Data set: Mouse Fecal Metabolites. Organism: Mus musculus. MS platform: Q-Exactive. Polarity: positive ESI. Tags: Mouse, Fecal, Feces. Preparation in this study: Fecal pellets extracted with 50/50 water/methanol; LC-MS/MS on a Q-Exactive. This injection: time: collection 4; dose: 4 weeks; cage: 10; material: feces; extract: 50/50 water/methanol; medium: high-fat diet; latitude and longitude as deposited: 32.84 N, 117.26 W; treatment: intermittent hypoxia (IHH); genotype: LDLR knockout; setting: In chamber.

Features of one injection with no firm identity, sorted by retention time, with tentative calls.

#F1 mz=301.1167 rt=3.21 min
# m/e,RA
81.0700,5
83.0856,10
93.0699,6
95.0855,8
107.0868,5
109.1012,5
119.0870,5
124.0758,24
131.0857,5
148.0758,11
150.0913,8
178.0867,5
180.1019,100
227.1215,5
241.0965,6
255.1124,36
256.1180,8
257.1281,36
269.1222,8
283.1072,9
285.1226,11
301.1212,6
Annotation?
Ion C16H17N2O4+, likely [M+H]+ of C16H16N2O4; structure open. (p = 0.89).
Assigned peaks: 301.1212: C16H17N2O4+ (precursor); 283.1072: C16H15N2O3+ loss of H2O; 257.1281: C15H17N2O2+ loss of CO2; 255.1124: C15H15N2O2+ loss of CH2O2; 241.0965: C14H13N2O2+ loss of C2H4O2; 180.1019: C10H14NO2+; 178.0867: C10H12NO2+; 150.0913: C9H12NO+; 148.0758: C9H10NO+; 131.0857: C10H11+; 124.0758: C7H10NO+; 109.1012: C8H13+; 95.0855: C7H11+; 93.0699: C7H9+; 83.0856: C6H11+; 81.0700: C6H9+

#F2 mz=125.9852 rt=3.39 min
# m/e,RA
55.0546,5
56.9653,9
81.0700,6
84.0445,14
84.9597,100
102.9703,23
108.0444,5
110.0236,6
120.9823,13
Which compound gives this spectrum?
Reads as calcium adduct ion (CaC3H4NO2+). (p = 0.65)

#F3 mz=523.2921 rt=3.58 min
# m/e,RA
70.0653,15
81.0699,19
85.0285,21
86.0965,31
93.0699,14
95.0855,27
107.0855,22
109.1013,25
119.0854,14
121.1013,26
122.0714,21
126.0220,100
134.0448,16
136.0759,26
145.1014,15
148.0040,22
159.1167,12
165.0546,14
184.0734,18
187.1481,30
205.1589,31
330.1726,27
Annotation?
Fragments with one fitting formula: 159.1167 C12H15+, 145.1014 C11H13+, 121.1013 C9H13+, 119.0854 C9H11+, 109.1013 C8H13+, 107.0855 C8H11+, 95.0855 C7H11+, 93.0699 C7H9+, 86.0965 C5H12N+, 85.0285 C4H5O2+, 81.0699 C6H9+, 70.0653 C4H8N+. Formula: undetermined. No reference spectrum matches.

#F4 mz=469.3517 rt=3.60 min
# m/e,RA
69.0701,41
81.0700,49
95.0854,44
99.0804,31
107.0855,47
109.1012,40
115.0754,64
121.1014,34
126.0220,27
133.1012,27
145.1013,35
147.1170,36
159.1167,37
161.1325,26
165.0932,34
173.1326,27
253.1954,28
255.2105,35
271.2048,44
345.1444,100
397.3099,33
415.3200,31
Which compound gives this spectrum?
Neutral losses: 3 H2O to 415.3200. Fragments with one fitting formula: 173.1326 C13H17+, 161.1325 C12H17+, 159.1167 C12H15+, 147.1170 C11H15+, 145.1013 C11H13+, 133.1012 C10H13+, 121.1014 C9H13+, 109.1012 C8H13+, 107.0855 C8H11+, 95.0854 C7H11+, 81.0700 C6H9+, 69.0701 C5H9+. Formula: undetermined. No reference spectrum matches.

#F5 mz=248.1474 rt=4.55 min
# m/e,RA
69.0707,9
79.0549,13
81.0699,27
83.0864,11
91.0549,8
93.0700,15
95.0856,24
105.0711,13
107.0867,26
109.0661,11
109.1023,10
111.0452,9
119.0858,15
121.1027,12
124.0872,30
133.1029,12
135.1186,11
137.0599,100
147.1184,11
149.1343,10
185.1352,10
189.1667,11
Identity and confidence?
Best ion formula, uncertain: C11H22NO5+. The call may need more than this one scan. (p = 0.56).
Assigned peaks: 137.0599: C8H9O2+; 119.0858: C9H11+; 95.0856: C7H11+; 93.0700: C7H9+; 91.0549: C7H7+; 83.0864: C6H11+; 81.0699: C6H9+; 79.0549: C6H7+; 69.0707: C5H9+

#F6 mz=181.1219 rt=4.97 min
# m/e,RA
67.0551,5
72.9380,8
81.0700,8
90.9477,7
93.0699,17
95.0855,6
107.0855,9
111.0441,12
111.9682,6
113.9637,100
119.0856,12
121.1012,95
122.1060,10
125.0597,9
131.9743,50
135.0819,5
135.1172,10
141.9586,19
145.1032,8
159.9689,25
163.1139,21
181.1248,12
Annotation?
Ion C11H17O2+, likely [M+H]+ of C11H16O2; structure open. Some main peaks are unassigned, so the spectrum may be mixed.

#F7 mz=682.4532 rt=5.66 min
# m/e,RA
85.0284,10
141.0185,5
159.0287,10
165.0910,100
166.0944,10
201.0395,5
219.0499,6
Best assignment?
Ion C37H64NO10+, likely [M+NH4]+ of C37H60O10; structure open. Class: Prenol lipids. (p = 0.87).
Assigned peaks: 219.0499: C8H11O7+; 201.0395: C8H9O6+; 165.0910: C10H13O2+; 159.0287: C6H7O5+; 141.0185: C6H5O4+; 85.0284: C4H5O2+

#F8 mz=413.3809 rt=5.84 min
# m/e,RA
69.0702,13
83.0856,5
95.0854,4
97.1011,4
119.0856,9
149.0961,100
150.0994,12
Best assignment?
Ion C29H49O+, likely [M+H]+ of C29H48O; structure open. Class: Prenol lipids. (p = 0.76).
Possible structures for C29H48O [M+H]+ (probability): CC(C)=CCCC(C)CCCC(C)CCCC1(C)CCc2c(C)cc(C)c(C)c2O1 (in silico) (0.10); none of these (0.90)
Assigned peaks: 149.0961: C10H13O+; 119.0856: C9H11+; 97.1011: C7H13+; 95.0854: C7H11+; 83.0856: C6H11+; 69.0702: C5H9+

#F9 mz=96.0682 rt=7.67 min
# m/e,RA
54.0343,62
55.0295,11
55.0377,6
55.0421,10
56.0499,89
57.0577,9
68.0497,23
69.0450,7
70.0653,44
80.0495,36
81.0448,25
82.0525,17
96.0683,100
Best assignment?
Fragments with one fitting formula: 81.0448 C4H5N2+, 80.0495 C5H6N+, 69.0450 C3H5N2+, 68.0497 C4H6N+, 56.0499 C3H6N+, 55.0295 C2H3N2+, 54.0343 C3H4N+. Formula: undetermined. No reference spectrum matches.
